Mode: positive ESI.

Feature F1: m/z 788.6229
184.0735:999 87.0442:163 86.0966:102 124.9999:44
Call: Small ions: 87.0442 C4H7O2+, 86.0966 C5H12N+. Elutes at 393 s.

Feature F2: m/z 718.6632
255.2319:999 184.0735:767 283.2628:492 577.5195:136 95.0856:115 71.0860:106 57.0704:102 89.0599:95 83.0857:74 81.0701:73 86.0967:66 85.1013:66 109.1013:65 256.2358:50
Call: Small ions: 95.0856 C7H11+, 71.0860 C5H11+, 57.0704 C4H9+. Elutes at 399 s.

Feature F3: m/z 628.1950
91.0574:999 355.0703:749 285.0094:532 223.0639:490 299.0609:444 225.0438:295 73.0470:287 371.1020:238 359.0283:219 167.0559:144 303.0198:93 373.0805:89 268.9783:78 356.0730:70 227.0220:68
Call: Reads as siloxane background ion. (p = 0.95). Elutes at 404 s.

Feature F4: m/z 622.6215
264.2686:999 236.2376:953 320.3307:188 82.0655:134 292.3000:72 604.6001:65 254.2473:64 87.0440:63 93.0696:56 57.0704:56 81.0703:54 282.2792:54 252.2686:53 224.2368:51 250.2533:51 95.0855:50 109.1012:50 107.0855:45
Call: Small ions: 93.0696 C7H9+, 87.0440 C4H7O2+, 82.0655 C5H8N+. Elutes at 404 s.

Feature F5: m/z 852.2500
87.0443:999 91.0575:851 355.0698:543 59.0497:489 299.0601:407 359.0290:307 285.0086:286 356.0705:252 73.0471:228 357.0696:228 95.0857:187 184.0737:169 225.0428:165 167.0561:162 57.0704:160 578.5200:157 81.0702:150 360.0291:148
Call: Small ions: 95.0857 C7H11+, 87.0443 C4H7O2+, 59.0497 C3H7O+. Elutes at 406 s.

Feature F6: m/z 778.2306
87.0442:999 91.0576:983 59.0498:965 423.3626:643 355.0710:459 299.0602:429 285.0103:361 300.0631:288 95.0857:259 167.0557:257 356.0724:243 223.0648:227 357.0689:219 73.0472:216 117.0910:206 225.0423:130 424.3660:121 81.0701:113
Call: Small ions: 95.0857 C7H11+, 87.0442 C4H7O2+, 59.0498 C3H7O+. Elutes at 417 s.

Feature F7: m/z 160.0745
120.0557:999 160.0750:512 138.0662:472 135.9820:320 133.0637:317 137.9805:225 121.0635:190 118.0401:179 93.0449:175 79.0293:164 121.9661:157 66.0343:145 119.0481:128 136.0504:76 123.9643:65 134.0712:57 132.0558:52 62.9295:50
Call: Precursor loses HCN to 133.0637. Small ions: 120.0557 C6H6N3+, 118.0401 C6H4N3+, 93.0449 C5H5N2+. Elutes at 418 s.

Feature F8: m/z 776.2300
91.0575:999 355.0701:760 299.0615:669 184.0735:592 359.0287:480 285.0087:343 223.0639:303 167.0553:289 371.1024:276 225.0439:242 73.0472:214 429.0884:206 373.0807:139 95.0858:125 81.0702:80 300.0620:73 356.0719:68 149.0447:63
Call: Reads as siloxane background ion. (p = 0.95). Elutes at 420 s.

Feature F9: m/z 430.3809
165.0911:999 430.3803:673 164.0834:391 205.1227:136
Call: Candidate ion formulas, none certain: C25H53NO2P+, score 0.17. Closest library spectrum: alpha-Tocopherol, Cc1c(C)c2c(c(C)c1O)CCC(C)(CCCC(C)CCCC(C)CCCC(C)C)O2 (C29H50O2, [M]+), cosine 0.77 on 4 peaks; too weak to name it. Elutes at 427 s.

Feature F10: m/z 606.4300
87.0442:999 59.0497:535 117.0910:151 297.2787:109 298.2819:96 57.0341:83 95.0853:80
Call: Small ions: 87.0442 C4H7O2+, 59.0497 C3H7O+, 57.0341 C3H5O+. Candidate ion formulas, none certain: C42H56NO2+, score 0.46. Elutes at 437 s.

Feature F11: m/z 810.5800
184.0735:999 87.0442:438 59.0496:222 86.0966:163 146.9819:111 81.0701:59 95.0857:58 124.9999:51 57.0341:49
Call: Small ions: 87.0442 C4H7O2+, 86.0966 C5H12N+, 59.0496 C3H7O+. Elutes at 441 s.

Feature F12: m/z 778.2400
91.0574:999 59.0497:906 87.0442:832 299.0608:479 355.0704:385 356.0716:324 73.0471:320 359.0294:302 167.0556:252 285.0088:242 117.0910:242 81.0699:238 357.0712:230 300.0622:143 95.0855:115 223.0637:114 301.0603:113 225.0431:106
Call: Small ions: 87.0442 C4H7O2+, 81.0699 C6H9+, 59.0497 C3H7O+. Elutes at 442 s.

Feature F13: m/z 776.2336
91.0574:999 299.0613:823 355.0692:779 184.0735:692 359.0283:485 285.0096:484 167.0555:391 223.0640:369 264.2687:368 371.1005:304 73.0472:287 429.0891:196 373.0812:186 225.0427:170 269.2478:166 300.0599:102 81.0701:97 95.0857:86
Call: Reads as siloxane background ion. (p = 0.95). Elutes at 444 s.

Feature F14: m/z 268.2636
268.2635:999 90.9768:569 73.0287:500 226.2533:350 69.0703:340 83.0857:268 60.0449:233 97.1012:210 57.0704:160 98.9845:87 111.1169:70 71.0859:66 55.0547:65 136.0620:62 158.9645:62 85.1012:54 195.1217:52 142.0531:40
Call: Precursor loses C2H2O to 226.2533. Tentative composition C17H34NO+. (p = 0.80). Elutes at 448 s.
Candidates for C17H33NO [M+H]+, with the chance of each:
  N-[(E)-pentadec-2-enyl]acetamide, CCCCCCCCCCCCC=CCNC(C)=O: 0.37
  other: 0.63

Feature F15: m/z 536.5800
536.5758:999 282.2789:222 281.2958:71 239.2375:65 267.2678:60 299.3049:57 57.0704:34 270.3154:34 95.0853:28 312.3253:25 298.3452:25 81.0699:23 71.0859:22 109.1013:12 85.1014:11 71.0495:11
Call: Small ions: 95.0853 C7H11+, 81.0699 C6H9+, 57.0704 C4H9+. Elutes at 450 s.

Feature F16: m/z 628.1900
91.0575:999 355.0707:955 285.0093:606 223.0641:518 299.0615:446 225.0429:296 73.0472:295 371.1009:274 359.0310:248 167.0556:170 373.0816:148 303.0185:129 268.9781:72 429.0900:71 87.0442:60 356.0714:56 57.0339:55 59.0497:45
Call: Reads as siloxane background ion. (p = 0.95). Elutes at 453 s.

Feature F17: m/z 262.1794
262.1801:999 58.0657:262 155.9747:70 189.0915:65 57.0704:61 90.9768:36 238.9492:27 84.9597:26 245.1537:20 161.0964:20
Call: Ion formula C16H24NO2+; adduct and structure open. This scan alone may not settle the call. (p = 0.95). Elutes at 464 s.

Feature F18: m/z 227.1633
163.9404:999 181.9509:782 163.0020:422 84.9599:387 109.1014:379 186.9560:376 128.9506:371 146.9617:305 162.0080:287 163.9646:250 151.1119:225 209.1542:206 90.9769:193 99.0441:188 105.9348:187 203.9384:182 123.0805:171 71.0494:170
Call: Tentative composition C13H23O3+. Some main peaks are unassigned, so the spectrum may be mixed. Elutes at 491 s.

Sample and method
Species: Homo sapiens
Instrument: Q Exactive
Method: C18 positive ESI, Q Exactive
Clinical group: healthy
Extract: ethanol-water (9:1)
Material: nasal cavity
Title: Amerindians UrbanizationGradient
Keywords: feces, urine, skin, urban
